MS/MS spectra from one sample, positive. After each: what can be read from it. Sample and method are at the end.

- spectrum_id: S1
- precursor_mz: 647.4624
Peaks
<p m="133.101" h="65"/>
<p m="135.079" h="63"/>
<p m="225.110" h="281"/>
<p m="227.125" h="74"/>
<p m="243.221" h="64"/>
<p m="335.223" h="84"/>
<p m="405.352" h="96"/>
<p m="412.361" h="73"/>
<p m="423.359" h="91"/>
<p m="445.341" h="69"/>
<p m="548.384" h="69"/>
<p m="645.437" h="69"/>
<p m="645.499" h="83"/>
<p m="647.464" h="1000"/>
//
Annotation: Low-mass fragments fit 133.101 C10H13+. Candidate ion formulas, none certain: C37H63N2O7+, score 0.08. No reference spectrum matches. RT 9.0 min.

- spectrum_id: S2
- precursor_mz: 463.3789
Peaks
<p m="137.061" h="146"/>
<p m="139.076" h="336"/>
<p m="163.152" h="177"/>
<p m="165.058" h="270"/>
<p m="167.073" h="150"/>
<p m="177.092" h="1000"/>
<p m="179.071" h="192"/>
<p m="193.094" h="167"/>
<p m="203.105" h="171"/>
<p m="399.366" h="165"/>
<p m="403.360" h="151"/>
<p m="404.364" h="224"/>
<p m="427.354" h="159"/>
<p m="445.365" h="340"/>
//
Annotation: Best ion formula, uncertain: C29H51O4+. RT 9.0 min.

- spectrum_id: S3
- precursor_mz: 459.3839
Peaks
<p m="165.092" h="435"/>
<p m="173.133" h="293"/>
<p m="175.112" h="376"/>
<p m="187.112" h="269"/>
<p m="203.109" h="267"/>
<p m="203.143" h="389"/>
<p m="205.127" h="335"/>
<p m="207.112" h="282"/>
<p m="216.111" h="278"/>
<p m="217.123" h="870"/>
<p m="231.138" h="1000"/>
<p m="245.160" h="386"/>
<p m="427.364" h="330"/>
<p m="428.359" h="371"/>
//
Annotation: Best ion formula, uncertain: C30H51O3+. Much of the strong signal is not assigned to this ion. RT 9.1 min.

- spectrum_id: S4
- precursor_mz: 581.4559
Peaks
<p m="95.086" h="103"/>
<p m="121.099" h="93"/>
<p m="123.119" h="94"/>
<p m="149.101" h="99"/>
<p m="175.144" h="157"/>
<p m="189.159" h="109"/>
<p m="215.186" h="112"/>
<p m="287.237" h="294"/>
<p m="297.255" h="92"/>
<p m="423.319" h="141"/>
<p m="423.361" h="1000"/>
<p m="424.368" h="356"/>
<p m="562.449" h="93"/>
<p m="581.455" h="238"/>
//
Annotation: Best ion formula, uncertain: C38H61O4+. RT 9.1 min.
Annotated peaks: m/z 581.455 C38H61O4+ (precursor); m/z 423.361 C30H47O+; m/z 297.255 C22H33+; m/z 287.237 C20H31O+; m/z 95.086 C7H11+

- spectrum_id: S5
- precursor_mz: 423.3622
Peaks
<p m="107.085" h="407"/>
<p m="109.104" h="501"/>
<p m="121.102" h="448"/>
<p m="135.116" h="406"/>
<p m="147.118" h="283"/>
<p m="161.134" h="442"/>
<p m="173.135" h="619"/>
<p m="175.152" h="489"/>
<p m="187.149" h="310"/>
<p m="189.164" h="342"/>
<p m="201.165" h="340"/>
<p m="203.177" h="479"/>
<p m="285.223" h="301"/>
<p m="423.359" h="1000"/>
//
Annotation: Best ion formula, uncertain: C30H47O+. RT 9.2 min.

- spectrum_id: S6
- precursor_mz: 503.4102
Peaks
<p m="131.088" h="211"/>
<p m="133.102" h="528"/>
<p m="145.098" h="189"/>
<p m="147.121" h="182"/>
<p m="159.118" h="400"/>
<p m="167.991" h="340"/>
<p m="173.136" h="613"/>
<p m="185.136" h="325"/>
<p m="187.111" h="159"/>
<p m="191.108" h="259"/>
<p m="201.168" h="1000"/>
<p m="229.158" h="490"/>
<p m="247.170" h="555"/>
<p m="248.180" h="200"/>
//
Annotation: Best ion formula, uncertain: C32H55O4+. Much of the strong signal is not assigned to this ion. RT 9.2 min.

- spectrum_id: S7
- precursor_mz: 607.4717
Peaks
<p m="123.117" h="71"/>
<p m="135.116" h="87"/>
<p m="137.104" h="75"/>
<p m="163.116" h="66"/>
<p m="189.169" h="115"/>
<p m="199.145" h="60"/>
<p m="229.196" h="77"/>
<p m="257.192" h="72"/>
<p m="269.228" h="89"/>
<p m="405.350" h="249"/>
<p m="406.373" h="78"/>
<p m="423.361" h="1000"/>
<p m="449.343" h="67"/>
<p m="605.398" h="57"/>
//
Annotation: Best ion formula, uncertain: C40H63O4+. RT 9.3 min.
Annotated peaks: m/z 449.343 C31H45O2+; m/z 423.361 C30H47O+; m/z 405.350 C30H45+; m/z 229.196 C17H25+; m/z 135.116 C10H15+; m/z 123.117 C9H15+

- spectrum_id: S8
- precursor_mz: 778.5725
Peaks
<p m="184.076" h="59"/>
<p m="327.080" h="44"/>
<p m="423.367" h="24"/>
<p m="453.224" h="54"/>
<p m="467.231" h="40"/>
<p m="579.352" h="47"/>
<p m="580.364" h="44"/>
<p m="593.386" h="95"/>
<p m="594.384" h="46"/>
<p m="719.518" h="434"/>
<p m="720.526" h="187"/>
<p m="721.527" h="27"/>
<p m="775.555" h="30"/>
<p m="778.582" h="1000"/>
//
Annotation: Ion formula C43H81NNaO9+; adduct and structure open. Another ion of the same compound would help confirm this. RT 9.3 min.

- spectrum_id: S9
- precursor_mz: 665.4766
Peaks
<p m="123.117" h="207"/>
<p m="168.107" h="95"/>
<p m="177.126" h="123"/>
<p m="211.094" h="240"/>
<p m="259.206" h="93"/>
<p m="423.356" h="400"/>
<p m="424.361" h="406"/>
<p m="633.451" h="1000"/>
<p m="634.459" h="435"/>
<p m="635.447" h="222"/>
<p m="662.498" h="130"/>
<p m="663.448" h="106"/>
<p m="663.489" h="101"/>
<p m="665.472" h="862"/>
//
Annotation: Mass differences fit CH4O to 633.451. Low-mass fragments fit 123.117 C9H15+. No confident formula. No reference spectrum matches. RT 9.4 min.

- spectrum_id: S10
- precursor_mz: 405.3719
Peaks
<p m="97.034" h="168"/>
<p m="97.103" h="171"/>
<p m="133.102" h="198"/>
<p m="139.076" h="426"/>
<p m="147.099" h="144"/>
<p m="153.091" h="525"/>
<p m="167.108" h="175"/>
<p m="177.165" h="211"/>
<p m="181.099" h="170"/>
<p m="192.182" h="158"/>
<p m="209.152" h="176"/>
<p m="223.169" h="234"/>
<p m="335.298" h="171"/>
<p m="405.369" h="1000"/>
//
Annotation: Best ion formula, uncertain: C27H49O2+. RT 9.4 min.

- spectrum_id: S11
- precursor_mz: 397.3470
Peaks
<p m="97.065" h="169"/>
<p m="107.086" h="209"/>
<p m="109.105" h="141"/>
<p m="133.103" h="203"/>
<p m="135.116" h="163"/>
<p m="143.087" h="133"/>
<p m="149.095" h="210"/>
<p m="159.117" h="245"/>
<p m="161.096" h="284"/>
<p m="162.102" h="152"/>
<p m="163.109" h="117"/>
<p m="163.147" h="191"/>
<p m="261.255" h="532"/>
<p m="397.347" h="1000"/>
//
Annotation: Best ion formula, uncertain: C28H45O+. Likely class: Steroids and steroid derivatives. RT 9.4 min.
Ranked candidates for C28H44O [M+H]+: 0.08 CC1=CC2=CC(=O)CCC2(C)C2CCC3(C)C(C(C)CCCC(C)C)CCC3C12; 0.08 CCC(C)CCCC(C)C1CCC2C3C=CC4=CC(=O)CCC4(C)C3CCC12C; 0.04 C=C1CC2C(CCC3(C)C(C(C)CCCC(C)C)CCC23)C2(C)CCC(=O)C=C12; 0.80 other
Annotated peaks: m/z 397.347 C28H45O+ (precursor); m/z 261.255 C19H33+; m/z 163.147 C12H19+; m/z 161.096 C11H13O+; m/z 159.117 C12H15+; m/z 149.095 C10H13O+; m/z 135.116 C10H15+; m/z 107.086 C8H11+; m/z 97.065 C6H9O+

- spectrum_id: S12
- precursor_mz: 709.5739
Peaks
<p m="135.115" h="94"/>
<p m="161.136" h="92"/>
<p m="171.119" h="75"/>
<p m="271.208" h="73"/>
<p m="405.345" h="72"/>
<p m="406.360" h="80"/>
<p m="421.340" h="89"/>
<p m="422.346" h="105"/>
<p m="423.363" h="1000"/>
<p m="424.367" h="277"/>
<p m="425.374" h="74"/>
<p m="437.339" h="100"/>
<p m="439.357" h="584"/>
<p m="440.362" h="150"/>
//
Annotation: Best ion formula, uncertain: C46H77O5+. A better scan would help confirm this. RT 9.5 min.
Annotated peaks: m/z 439.357 C30H47O2+; m/z 437.339 C30H45O2+; m/z 425.374 C30H49O+; m/z 423.363 C30H47O+; m/z 135.115 C10H15+

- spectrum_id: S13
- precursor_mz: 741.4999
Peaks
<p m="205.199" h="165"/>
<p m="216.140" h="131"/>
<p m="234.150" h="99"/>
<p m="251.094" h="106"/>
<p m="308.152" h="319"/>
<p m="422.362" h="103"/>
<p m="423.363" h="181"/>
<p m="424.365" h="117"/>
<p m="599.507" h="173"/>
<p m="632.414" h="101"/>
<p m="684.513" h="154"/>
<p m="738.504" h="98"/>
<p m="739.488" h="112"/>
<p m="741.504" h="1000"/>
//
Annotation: No confident formula. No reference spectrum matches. RT 9.5 min.

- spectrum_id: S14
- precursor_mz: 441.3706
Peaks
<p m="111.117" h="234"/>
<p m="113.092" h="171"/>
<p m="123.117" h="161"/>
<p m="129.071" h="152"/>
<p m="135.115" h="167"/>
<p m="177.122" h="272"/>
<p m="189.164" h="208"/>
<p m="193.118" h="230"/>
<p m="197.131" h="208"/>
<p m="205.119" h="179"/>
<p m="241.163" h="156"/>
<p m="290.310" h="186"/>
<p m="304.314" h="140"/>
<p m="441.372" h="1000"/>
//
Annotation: Best ion formula, uncertain: C30H49O2+. Much of the strong signal is not assigned to this ion. RT 9.6 min.

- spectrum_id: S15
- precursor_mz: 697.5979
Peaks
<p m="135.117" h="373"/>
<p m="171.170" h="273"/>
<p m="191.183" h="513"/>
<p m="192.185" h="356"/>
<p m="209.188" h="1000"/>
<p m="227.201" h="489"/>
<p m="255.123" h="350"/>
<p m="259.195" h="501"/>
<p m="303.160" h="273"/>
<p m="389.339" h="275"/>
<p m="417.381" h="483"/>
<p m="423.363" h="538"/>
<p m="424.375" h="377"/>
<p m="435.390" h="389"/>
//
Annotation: Low-mass fragments fit 135.117 C10H15+. No confident formula. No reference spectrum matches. RT 9.7 min.

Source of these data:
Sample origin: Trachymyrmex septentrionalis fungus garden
MS platform: maXis
Preparation in this study: Fungus garden extracted with DCM:MeOH 2:1; UPLC on Kinetex 1.7 um C18 column (50x2.1 mm) with maXis Q-TOF (Bruker) ESI MS/MS.
This injection: extract: DCM:MeOH 2:1; method: C18 UHPLC, maXis Q-TOF ESI; material: fungus garden
Title: 20180213 NSF FGA metadata MassIVE
Repository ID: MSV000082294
